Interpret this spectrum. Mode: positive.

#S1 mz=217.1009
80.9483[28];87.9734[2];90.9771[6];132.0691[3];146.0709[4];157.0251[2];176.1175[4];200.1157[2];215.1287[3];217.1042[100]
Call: Reads as inorganic or metal-containing ion. A better scan would help confirm this. Confidence 0.71. tR 583 s.

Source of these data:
Source: Homo sapiens
Mass spectrometer: impact
Method: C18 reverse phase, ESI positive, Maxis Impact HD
Clinical group: healthy
Material: feces
Extract: ethanol-water (9:1)
Time: day 6
Project: Malawi Legume Study
